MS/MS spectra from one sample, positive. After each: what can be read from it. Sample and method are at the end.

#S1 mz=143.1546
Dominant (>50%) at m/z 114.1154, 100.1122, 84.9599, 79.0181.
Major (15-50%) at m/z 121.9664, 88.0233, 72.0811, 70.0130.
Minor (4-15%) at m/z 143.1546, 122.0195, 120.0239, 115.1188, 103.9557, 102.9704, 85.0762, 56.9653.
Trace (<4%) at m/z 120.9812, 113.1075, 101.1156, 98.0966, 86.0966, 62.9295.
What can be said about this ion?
C8H19N2+; most likely C8H18N2 as [M+H]+. No structure assigned. Much of the strong signal is not assigned to this ion. tR 3.1 min.

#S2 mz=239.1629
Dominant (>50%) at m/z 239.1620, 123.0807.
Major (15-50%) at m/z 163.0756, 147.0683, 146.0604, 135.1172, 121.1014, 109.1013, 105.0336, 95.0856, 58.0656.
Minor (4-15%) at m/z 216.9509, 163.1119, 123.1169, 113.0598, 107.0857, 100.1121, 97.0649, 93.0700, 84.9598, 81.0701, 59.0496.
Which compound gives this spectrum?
Small ions: 135.1172 C10H15+, 123.1169 C9H15+, 123.0807 C8H11O+, 121.1014 C9H13+, 109.1013 C8H13+, 107.0857 C8H11+, 100.1121 C6H14N+, 97.0649 C6H9O+, 95.0856 C7H11+, 93.0700 C7H9+, 81.0701 C6H9+, 59.0496 C3H7O+, 58.0656 C3H8N+. No formula scored well. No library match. tR 3.1 min.

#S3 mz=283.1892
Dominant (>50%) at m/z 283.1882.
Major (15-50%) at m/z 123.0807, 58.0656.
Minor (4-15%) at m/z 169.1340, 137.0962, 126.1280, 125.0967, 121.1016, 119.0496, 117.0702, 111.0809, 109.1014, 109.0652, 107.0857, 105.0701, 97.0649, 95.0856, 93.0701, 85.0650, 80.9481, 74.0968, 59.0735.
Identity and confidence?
Small ions: 126.1280 C8H16N+, 125.0967 C8H13O+, 123.0807 C8H11O+, 121.1016 C9H13+, 111.0809 C7H11O+, 109.1014 C8H13+, 109.0652 C7H9O+, 107.0857 C8H11+, 105.0701 C8H9+, 97.0649 C6H9O+, 95.0856 C7H11+, 93.0701 C7H9+, 85.0650 C5H9O+, 74.0968 C4H12N+, 58.0656 C3H8N+. No formula scored well. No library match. tR 3.0 min.

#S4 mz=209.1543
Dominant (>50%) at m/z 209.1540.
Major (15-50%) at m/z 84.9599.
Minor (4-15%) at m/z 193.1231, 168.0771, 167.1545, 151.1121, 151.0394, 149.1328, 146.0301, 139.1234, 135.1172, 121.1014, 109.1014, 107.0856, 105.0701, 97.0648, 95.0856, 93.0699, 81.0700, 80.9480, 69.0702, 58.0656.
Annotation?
Composition C13H21O2+; not identified further. tR 3.0 min.
Chance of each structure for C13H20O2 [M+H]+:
  CC(=O)C=CC12OC1(C)CCCC2(C)C (0.24)
  CC1CC=C2C(C)(C)CC(=O)CC2(C)O1 (0.03)
  none of these (0.73)
Annotated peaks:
  209.1540 = C13H21O2+ precursor
  193.1231 = C12H17O2+ (loss of CH4)
  151.1121 = C10H15O+ (loss of C3H6O)
  149.1328 = C11H17+ (loss of C2H4O2)
  135.1172 = C10H15+ (loss of C3H6O2)
  121.1014 = C9H13+ (loss of C4H8O2)
  109.1014 = C8H13+
  107.0856 = C8H11+
  105.0701 = C8H9+
  97.0648 = C6H9O+
  95.0856 = C7H11+
  93.0699 = C7H9+
  81.0700 = C6H9+
  69.0702 = C5H9+

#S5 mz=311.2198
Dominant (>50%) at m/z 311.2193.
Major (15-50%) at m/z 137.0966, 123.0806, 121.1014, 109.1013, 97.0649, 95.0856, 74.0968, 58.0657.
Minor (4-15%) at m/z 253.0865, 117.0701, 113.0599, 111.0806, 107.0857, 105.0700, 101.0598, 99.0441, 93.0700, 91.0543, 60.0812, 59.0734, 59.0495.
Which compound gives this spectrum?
Small ions: 111.0806 C7H11O+, 109.1013 C8H13+, 107.0857 C8H11+, 105.0700 C8H9+, 101.0598 C5H9O2+, 95.0856 C7H11+, 93.0700 C7H9+, 91.0543 C7H7+, 74.0968 C4H12N+, 60.0812 C3H10N+, 59.0495 C3H7O+, 58.0657 C3H8N+. No formula scored well. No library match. tR 3.1 min.

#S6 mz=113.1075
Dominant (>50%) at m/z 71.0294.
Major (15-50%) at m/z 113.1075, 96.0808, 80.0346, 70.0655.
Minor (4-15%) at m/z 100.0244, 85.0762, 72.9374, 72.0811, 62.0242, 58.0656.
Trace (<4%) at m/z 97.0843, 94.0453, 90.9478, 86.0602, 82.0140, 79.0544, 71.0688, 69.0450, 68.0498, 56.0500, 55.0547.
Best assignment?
C6H13N2+; most likely C6H12N2 as [M+H]+. No structure assigned. Much of the strong signal is not assigned to this ion. tR 3.1 min.

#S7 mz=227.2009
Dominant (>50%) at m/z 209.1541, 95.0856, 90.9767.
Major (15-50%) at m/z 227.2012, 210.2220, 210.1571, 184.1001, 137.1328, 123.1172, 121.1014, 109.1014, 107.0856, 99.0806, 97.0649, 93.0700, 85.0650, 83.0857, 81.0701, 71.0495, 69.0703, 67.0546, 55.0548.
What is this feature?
C14H27O2+; most likely C14H26O2 as [M+H]+. No structure assigned. tR 3.1 min.
Annotated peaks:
  227.2012 = C14H27O2+ precursor
  137.1328 = C10H17+ (loss of C4H10O2)
  123.1172 = C9H15+
  121.1014 = C9H13+
  109.1014 = C8H13+
  107.0856 = C8H11+
  99.0806 = C6H11O+
  97.0649 = C6H9O+
  95.0856 = C7H11+
  93.0700 = C7H9+
  85.0650 = C5H9O+
  83.0857 = C6H11+
  81.0701 = C6H9+
  71.0495 = C4H7O+
  69.0703 = C5H9+
  67.0546 = C5H7+
  55.0548 = C4H7+

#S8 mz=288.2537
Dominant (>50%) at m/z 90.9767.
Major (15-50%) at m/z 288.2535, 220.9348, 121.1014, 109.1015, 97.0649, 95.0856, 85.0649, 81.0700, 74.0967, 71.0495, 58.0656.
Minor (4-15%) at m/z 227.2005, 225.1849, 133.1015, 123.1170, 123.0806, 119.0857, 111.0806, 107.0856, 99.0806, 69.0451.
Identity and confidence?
Ion formula probably C16H34NO3+. tR 3.1 min.
Annotated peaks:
  288.2535 = C16H34NO3+ precursor
  227.2005 = C14H27O2+ (loss of C2H7NO)
  225.1849 = C14H25O2+ (loss of C2H9NO)
  133.1015 = C10H13+
  123.1170 = C9H15+
  123.0806 = C8H11O+
  121.1014 = C9H13+
  119.0857 = C9H11+
  111.0806 = C7H11O+
  109.1015 = C8H13+
  107.0856 = C8H11+
  99.0806 = C6H11O+
  97.0649 = C6H9O+
  95.0856 = C7H11+
  85.0649 = C5H9O+
  81.0700 = C6H9+
  71.0495 = C4H7O+

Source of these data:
MS platform: Q Exactive
Run type: blank
Study: U19 T1000 Serum Untargeted Metabolomics
MassIVE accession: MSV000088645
